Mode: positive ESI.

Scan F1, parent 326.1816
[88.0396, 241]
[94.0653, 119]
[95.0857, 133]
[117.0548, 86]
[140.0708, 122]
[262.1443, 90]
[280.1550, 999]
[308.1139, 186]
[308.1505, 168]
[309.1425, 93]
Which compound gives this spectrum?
Best ion formula, uncertain: C13H28NO8+. This scan alone may not settle the call. tR 209 s.

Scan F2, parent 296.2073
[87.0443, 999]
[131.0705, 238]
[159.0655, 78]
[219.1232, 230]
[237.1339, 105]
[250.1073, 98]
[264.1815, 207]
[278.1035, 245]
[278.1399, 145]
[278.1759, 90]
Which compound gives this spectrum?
Best ion formula, uncertain: C13H30NO6+. tR 210 s.

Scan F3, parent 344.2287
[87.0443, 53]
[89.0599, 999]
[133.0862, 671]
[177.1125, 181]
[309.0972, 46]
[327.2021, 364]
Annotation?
Main product ions: 327.2021 C14H31O8+, 177.1125 C8H17O4+, 133.0862 C6H13O3+, 89.0599 C4H9O2+. Likely heptaethylene glycol, OCCOCCOCCOCCOCCOCCOCCO or a close isomer (C14H30O8, [M+NH4]+). tR 210 s.
Chance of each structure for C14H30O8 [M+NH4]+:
0.13 heptaethylene glycol, OCCOCCOCCOCCOCCOCCOCCO
0.87 something else

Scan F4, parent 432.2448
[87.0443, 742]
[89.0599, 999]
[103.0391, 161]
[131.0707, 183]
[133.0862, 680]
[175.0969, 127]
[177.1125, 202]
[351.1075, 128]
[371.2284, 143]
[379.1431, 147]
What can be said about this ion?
Best ion formula, uncertain: C17H38NO11+. tR 211 s.
Chance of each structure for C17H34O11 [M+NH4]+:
0.07 O=C(O)OCCOCCOCCOCCOCCOCCOCCOCCO
0.03 O=C(O)C(O)COCCOCCOCCOCCOCCOCCOCCO
0.90 something else

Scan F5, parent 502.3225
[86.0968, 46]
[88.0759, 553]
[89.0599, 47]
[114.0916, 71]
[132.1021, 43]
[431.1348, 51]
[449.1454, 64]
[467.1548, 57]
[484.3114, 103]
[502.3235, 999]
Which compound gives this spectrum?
Likely NCCOCCOCCOCCOCCOCCOCCOCCOCCOCCOCCO (C22H47NO11, [M+H]+). tR 212 s.
Chance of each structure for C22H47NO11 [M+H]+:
0.71 NCCOCCOCCOCCOCCOCCOCCOCCOCCOCCOCCO
0.29 something else

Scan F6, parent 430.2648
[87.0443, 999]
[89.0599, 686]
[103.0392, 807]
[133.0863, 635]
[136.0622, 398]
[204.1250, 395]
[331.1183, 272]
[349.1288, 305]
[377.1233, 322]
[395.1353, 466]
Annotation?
Likely formula C18H36O10 ([M+NH4]+, ion C18H40NO10+). This scan alone may not settle the call. tR 213 s.

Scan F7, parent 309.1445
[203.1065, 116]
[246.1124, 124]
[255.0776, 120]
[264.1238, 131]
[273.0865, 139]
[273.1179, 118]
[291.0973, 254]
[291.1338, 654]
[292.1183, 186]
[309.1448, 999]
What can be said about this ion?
Best ion formula, uncertain: C15H21N2O5+. tR 213 s.

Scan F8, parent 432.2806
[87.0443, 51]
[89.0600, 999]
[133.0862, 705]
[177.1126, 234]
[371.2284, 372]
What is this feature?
Peaks explained: 371.2284 C16H35O9+, 177.1126 C8H17O4+, 133.0862 C6H13O3+, 89.0600 C4H9O2+, 87.0443 C4H7O2+. Likely Nonaethylene glycol, OCCOCCOCCOCCOCCOCCOCCOCCOCCO (C18H38O10, [M+NH4]+). tR 215 s.
Chance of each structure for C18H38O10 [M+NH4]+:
0.71 Nonaethylene glycol, OCCOCCOCCOCCOCCOCCOCCOCCOCCO
0.29 something else

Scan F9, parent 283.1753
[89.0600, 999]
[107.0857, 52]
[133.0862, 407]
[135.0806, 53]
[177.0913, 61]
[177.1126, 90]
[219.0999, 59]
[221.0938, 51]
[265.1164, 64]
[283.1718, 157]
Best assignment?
[M+H]+ of C12H26O7; best candidate, uncertain: Hexaethylene glycol, OCCOCCOCCOCCOCCOCCO. Class: Organooxygen compounds. tR 215 s.
Chance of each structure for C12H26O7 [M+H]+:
0.68 Hexaethylene glycol, OCCOCCOCCOCCOCCOCCO
0.32 something else

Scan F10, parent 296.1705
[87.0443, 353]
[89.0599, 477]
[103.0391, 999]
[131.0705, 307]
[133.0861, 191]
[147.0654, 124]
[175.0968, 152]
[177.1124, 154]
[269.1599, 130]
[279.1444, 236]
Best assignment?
[M+NH4]+ of C12H22O7; best candidate, uncertain: 1,4,7,10,13,16-hexaoxacyclooctadecan-2-one, O=C1COCCOCCOCCOCCOCCO1. tR 215 s.
Chance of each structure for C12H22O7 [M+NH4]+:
0.66 1,4,7,10,13,16-hexaoxacyclooctadecan-2-one, O=C1COCCOCCOCCOCCOCCO1
0.34 something else

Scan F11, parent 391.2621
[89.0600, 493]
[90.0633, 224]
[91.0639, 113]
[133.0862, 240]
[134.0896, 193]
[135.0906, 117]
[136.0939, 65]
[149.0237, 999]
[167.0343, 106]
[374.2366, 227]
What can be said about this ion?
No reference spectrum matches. Candidate ion formulas, none certain: C19H39N2O4S+ (56% of fragment height). If right, neutral C19H38N2O4S, [M+H]+. Under C19H39N2O4S+: main product ions: 374.2366 C19H36NO4S+, 149.0237 C8H5O3+. Losses from the precursor: NH3 to 374.2366. tR 216 s.

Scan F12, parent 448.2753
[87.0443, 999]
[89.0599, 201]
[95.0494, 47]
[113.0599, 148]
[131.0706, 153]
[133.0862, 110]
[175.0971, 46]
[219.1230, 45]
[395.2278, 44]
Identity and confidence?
Best ion formula, uncertain: C18H42NO11+. tR 216 s.

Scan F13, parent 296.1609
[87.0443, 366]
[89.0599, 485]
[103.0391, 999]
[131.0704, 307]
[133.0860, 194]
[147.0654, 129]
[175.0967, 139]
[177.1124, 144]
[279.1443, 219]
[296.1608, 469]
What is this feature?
Best ion formula, uncertain: C14H22N3O4+. This ion alone may not settle the call. tR 217 s.

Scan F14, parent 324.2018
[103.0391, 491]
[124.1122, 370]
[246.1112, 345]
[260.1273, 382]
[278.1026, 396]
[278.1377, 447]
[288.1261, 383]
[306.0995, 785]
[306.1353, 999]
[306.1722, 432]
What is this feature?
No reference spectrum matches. Formula: undetermined. Fragments with one fitting formula: 124.1122 C8H14N+, 103.0391 C4H7O3+. tR 217 s.

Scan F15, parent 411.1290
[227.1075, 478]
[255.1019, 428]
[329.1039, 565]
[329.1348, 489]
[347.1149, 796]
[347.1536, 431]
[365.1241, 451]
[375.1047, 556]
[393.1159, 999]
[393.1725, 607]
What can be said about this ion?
Likely formula C19H22O10 ([M+H]+, ion C19H23O10+). tR 217 s.

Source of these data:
Source given for the study: environmental samples
Mass spectrometer: Q Exactive
Study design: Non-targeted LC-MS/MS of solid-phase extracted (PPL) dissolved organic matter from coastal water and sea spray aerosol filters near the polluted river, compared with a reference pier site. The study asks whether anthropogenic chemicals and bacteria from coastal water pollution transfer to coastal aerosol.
Sample: material: coastal water dissolved organic matter (PPL extract)
Data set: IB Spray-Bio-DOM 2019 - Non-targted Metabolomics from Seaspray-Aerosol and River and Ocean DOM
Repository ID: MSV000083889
